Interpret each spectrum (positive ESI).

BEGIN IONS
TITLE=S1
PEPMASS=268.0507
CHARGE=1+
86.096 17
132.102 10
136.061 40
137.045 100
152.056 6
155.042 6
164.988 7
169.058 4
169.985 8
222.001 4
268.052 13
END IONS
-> Fragments with one fitting formula: 137.045 C5H5N4O+, 136.061 C5H6N5+. Eluted at 0.3 min.

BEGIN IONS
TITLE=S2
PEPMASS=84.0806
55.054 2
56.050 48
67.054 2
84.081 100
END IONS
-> Composition C5H10N+; not identified further. This scan alone may not settle the call. (p = 0.98). Eluted at 0.5 min.
Structure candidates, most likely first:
- Prolinol, OCC1CCCN1 as [M+H-H2O]+, p=0.24
- piperidin-3-ol, OC1CCCNC1 as [M+H-H2O]+, p=0.09
- Tetrahydropyridine, C1=CNCCC1 as [M+H]+, p=0.04
- not listed, p=0.63
Peaks:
- m/z 84.081 C5H10N+ (precursor)
- m/z 67.054 C5H7+ (loss of NH3)
- m/z 56.050 C3H6N+ (loss of C2H4)
- m/z 55.054 C4H7+ (loss of CH3N)

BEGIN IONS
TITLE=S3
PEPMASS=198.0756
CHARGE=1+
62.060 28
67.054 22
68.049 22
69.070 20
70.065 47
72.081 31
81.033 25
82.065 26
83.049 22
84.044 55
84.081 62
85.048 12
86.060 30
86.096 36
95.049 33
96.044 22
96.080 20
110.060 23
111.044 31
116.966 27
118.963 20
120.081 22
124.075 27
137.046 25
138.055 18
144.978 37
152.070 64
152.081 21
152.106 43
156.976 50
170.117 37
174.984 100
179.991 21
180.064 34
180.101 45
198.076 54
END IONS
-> Composition C9H12NO4+; not identified further. (p = 0.92). Eluted at 0.8 min.
Peaks:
- m/z 198.076 C9H12NO4+ (precursor)
- m/z 180.064 C9H10NO3+ (loss of H2O)
- m/z 152.070 C8H10NO2+ (loss of CH2O2)
- m/z 138.055 C7H8NO2+ (loss of C2H4O2)
- m/z 137.046 C7H7NO2+•
- m/z 124.075 C7H10NO+ (loss of C2H2O3)
- m/z 120.081 C8H10N+ (loss of CH2O4)
- m/z 111.044 C6H7O2+ (loss of C3H5NO2)
- m/z 110.060 C6H8NO+ (loss of C3H4O3)
- m/z 96.080 C6H10N+ (loss of C3H2O4)
- m/z 96.044 C5H6NO+ (loss of C4H6O3)
- m/z 95.049 C6H7O+ (loss of C3H5NO3)
- m/z 86.060 C4H8NO+ (loss of C5H4O3)
- m/z 84.081 C5H10N+ (loss of C4H2O4)
- m/z 84.044 C4H6NO+ (loss of C5H6O3)
- m/z 83.049 C5H7O+ (loss of C4H5NO3)
- m/z 82.065 C5H8N+ (loss of C4H4O4)
- m/z 81.033 C5H5O+ (loss of C4H7NO3)
- m/z 70.065 C4H8N+ (loss of C5H4O4)
- m/z 69.070 C5H9+ (loss of C4H3NO4)
- m/z 68.049 C4H6N+ (loss of C5H6O4)
- m/z 67.054 C5H7+ (loss of C4H5NO4)
- m/z 62.060 C2H8NO+ (loss of C7H4O3)

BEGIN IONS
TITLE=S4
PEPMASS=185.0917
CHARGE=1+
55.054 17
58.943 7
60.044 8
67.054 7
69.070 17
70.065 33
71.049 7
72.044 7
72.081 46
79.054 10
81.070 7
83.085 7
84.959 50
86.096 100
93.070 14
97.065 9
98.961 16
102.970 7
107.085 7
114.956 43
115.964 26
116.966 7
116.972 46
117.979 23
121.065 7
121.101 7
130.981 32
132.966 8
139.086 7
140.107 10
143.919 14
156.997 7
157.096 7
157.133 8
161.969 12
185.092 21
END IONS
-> Composition C8H13N2O3+; not identified further. Eluted at 0.9 min.

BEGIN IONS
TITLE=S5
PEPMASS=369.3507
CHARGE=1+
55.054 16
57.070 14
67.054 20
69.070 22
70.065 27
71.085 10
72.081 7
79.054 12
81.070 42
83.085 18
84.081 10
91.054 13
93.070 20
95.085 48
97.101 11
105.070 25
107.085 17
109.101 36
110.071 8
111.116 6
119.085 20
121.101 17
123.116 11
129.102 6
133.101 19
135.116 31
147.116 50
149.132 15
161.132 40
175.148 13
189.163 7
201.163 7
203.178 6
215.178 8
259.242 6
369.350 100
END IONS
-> Fragments with one fitting formula: 161.132 C12H17+, 149.132 C11H17+, 147.116 C11H15+, 135.116 C10H15+, 133.101 C10H13+, 129.102 C6H13N2O+, 123.116 C9H15+, 121.101 C9H13+, 119.085 C9H11+, 111.116 C8H15+, 110.071 C5H8N3+, 109.101 C8H13+, 107.085 C8H11+, 105.070 C8H9+, 97.101 C7H13+, 95.085 C7H11+, 93.070 C7H9+, 91.054 C7H7+, 84.081 C5H10N+, 83.085 C6H11+, 81.070 C6H9+, 79.054 C6H7+, 72.081 C4H10N+, 71.085 C5H11+, 70.065 C4H8N+, 69.070 C5H9+, 67.054 C5H7+, 57.070 C4H9+, 55.054 C4H7+. Eluted at 0.9 min.

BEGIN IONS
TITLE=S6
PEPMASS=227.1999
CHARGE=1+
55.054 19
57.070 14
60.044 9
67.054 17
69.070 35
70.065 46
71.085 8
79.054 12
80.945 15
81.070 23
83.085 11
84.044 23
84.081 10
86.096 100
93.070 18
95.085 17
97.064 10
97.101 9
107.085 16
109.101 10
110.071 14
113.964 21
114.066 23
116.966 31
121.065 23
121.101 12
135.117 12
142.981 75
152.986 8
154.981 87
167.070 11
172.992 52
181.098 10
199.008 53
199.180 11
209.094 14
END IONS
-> Fragments with one fitting formula: 109.101 C8H13+, 97.101 C7H13+, 97.064 C6H9O+, 95.085 C7H11+, 83.085 C6H11+, 81.070 C6H9+, 71.085 C5H11+, 69.070 C5H9+, 67.054 C5H7+, 57.070 C4H9+, 55.054 C4H7+. Eluted at 1.8 min.

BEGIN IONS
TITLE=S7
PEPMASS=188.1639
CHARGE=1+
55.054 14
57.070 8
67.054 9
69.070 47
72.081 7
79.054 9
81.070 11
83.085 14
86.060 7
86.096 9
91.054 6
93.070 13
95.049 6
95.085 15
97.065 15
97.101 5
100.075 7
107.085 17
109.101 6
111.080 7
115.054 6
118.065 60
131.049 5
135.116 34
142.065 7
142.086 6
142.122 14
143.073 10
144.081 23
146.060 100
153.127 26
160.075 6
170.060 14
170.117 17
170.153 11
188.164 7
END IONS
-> Composition C10H22NO2+; not identified further. (p = 0.97). Eluted at 2.4 min.
Structure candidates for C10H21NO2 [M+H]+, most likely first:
- 10-amino-decanoic acid, NCCCCCCCCCC(=O)O, p=0.11
- not listed, p=0.89
Peaks:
- m/z 188.164 C10H22NO2+ (precursor)
- m/z 170.153 C10H20NO+ (loss of H2O)
- m/z 153.127 C10H17O+ (loss of H2O + NH3)
- m/z 142.122 C8H16NO+ (loss of C2H6O)
- m/z 135.116 C10H15+ (loss of 2 H2O + NH3)
- m/z 111.080 C7H11O+ (loss of C3H11NO)
- m/z 109.101 C8H13+ (loss of C2H9NO2)
- m/z 107.085 C8H11+ (loss of C2H11NO2)
- m/z 100.075 C5H10NO+ (loss of C5H12O)
- m/z 97.101 C7H13+ (loss of C3H9NO2)
- m/z 97.065 C6H9O+ (loss of C4H13NO)
- m/z 95.085 C7H11+ (loss of C3H11NO2)
- m/z 95.049 C6H7O+ (loss of C4H15NO)
- m/z 93.070 C7H9+ (loss of C3H13NO2)
- m/z 91.054 C7H7+ (loss of C3H15NO2)
- m/z 86.096 C5H12N+ (loss of C5H10O2)
- m/z 86.060 C4H8NO+ (loss of C6H14O)
- m/z 83.085 C6H11+ (loss of C4H11NO2)
- m/z 81.070 C6H9+ (loss of C4H13NO2)
- m/z 79.054 C6H7+ (loss of C4H15NO2)
- m/z 72.081 C4H10N+ (loss of C6H12O2)
- m/z 69.070 C5H9+ (loss of C5H13NO2)
- m/z 67.054 C5H7+ (loss of C5H15NO2)
- m/z 57.070 C4H9+ (loss of C6H13NO2)
- m/z 55.054 C4H7+ (loss of C6H15NO2)

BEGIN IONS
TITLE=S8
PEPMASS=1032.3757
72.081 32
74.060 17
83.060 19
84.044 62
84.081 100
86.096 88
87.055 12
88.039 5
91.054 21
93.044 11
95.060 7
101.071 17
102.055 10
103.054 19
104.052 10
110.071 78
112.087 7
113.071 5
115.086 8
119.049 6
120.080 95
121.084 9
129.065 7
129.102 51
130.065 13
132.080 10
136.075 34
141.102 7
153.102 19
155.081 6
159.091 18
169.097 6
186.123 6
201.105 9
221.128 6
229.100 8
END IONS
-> Fragments with one fitting formula: 169.097 C8H13N2O2+, 159.091 C10H11N2+, 155.081 C7H11N2O2+, 153.102 C8H13N2O+, 141.102 C7H13N2O+, 136.075 C8H10NO+, 132.080 C9H10N+, 130.065 C9H8N+, 129.102 C6H13N2O+, 129.065 C5H9N2O2+, 120.080 C8H10N+, 115.086 C5H11N2O+, 113.071 C5H9N2O+, 112.087 C5H10N3+, 110.071 C5H8N3+, 103.054 C8H7+, 102.055 C4H8NO2+, 101.071 C4H9N2O+, 95.060 C5H7N2+, 93.044 C5H5N2+, 91.054 C7H7+, 88.039 C3H6NO2+, 87.055 C3H7N2O+, 86.096 C5H12N+, 84.081 C5H10N+, 84.044 C4H6NO+, 83.060 C4H7N2+, 74.060 C3H8NO+, 72.081 C4H10N+. Eluted at 2.5 min.

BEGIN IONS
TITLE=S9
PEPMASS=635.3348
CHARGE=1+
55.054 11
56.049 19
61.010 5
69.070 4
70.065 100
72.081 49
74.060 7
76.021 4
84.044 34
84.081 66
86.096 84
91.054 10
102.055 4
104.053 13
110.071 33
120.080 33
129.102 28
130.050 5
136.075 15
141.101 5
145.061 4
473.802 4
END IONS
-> Fragments with one fitting formula: 136.075 C8H10NO+, 129.102 C6H13N2O+, 120.080 C8H10N+, 110.071 C5H8N3+, 91.054 C7H7+, 86.096 C5H12N+, 84.081 C5H10N+, 84.044 C4H6NO+, 74.060 C3H8NO+, 72.081 C4H10N+, 70.065 C4H8N+, 56.049 C3H6N+, 55.054 C4H7+. Eluted at 2.5 min.

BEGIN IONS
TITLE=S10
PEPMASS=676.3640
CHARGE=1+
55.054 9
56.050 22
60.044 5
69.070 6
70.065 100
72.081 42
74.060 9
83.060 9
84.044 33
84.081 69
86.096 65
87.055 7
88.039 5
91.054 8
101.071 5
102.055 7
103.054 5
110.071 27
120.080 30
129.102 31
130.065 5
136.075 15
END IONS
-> Fragments with one fitting formula: 136.075 C8H10NO+, 130.065 C9H8N+, 129.102 C6H13N2O+, 120.080 C8H10N+, 110.071 C5H8N3+, 103.054 C8H7+, 102.055 C4H8NO2+, 91.054 C7H7+, 88.039 C3H6NO2+, 87.055 C3H7N2O+, 86.096 C5H12N+, 84.081 C5H10N+, 84.044 C4H6NO+, 83.060 C4H7N2+, 74.060 C3H8NO+, 72.081 C4H10N+, 70.065 C4H8N+, 69.070 C5H9+, 60.044 C2H6NO+, 56.050 C3H6N+, 55.054 C4H7+. Eluted at 2.5 min.

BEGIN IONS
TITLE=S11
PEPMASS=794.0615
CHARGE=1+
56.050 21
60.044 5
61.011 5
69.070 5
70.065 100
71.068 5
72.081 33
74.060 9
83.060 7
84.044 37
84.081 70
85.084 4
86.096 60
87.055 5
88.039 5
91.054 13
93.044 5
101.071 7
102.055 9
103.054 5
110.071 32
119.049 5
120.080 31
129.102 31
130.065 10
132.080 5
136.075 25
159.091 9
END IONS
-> Fragments with one fitting formula: 159.091 C10H11N2+, 136.075 C8H10NO+, 130.065 C9H8N+, 129.102 C6H13N2O+, 120.080 C8H10N+, 110.071 C5H8N3+, 103.054 C8H7+, 102.055 C4H8NO2+, 101.071 C4H9N2O+, 91.054 C7H7+, 88.039 C3H6NO2+, 86.096 C5H12N+, 84.081 C5H10N+, 84.044 C4H6NO+, 83.060 C4H7N2+, 74.060 C3H8NO+, 72.081 C4H10N+, 70.065 C4H8N+, 56.050 C3H6N+. Eluted at 2.5 min.

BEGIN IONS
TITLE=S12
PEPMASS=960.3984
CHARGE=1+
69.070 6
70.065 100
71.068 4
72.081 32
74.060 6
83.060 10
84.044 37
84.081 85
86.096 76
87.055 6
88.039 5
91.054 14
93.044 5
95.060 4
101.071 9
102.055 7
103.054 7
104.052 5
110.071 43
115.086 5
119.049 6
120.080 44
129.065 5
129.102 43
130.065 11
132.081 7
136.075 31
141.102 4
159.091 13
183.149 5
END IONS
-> Fragments with one fitting formula: 159.091 C10H11N2+, 136.075 C8H10NO+, 132.081 C9H10N+, 130.065 C9H8N+, 129.102 C6H13N2O+, 120.080 C8H10N+, 110.071 C5H8N3+, 103.054 C8H7+, 102.055 C4H8NO2+, 101.071 C4H9N2O+, 93.044 C5H5N2+, 91.054 C7H7+, 87.055 C3H7N2O+, 86.096 C5H12N+, 84.081 C5H10N+, 84.044 C4H6NO+, 83.060 C4H7N2+, 74.060 C3H8NO+, 72.081 C4H10N+, 70.065 C4H8N+, 69.070 C5H9+. Eluted at 2.6 min.

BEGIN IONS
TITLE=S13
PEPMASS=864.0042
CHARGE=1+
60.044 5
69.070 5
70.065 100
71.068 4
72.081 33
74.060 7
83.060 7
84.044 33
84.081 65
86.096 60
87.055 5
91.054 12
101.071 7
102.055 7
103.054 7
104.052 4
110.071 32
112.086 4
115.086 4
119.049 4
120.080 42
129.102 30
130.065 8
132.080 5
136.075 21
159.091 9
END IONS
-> Fragments with one fitting formula: 159.091 C10H11N2+, 136.075 C8H10NO+, 130.065 C9H8N+, 129.102 C6H13N2O+, 120.080 C8H10N+, 110.071 C5H8N3+, 103.054 C8H7+, 102.055 C4H8NO2+, 101.071 C4H9N2O+, 91.054 C7H7+, 87.055 C3H7N2O+, 86.096 C5H12N+, 84.081 C5H10N+, 84.044 C4H6NO+, 83.060 C4H7N2+, 74.060 C3H8NO+, 72.081 C4H10N+, 70.065 C4H8N+, 69.070 C5H9+. Eluted at 2.6 min.

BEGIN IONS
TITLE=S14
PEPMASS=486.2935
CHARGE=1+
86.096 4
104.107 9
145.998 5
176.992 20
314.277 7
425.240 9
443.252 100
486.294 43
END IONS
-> Likely the lipid LPE O-18:2 (C23H46NO6P, [M+Na]+). (p = 0.88). Eluted at 3.0 min.
Peaks:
- m/z 486.294 C23H46NNaO6P+ (precursor)
- m/z 443.252 C21H41NaO6P+ (loss of C2H5N)
- m/z 425.240 C21H39NaO5P+ (loss of C2H7NO)
- m/z 176.992 C3H7NaO5P+
- m/z 145.998 C2H6NNaO3P+
- m/z 104.107 C5H14NO+
- m/z 86.096 C5H12N+

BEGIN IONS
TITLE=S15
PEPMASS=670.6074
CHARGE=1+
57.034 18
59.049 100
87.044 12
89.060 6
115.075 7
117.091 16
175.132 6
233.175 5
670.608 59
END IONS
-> Likely the lipid Cer 42:2;O2 (C42H81NO3, [M+Na]+). Another ion of the same compound would help confirm this. (p = 0.84). Eluted at 3.8 min.
Peaks:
- m/z 670.608 C42H81NNaO3+ (precursor)
- m/z 175.132 C9H19O3+
- m/z 117.091 C6H13O2+
- m/z 115.075 C6H11O2+
- m/z 87.044 C4H7O2+
- m/z 59.049 C3H7O+
- m/z 57.034 C3H5O+

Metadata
Sample origin: Mus musculus
Mass spectrometer: Q Exactive
Run details: material: stomach tissue; health: Chagas disease (infected); stomach position: middle; method: C8 reverse phase, positive ESI, Q Exactive Plus, ddMS2; time: 12 days
Project: Mice GIMap Stomach Positive
Accession: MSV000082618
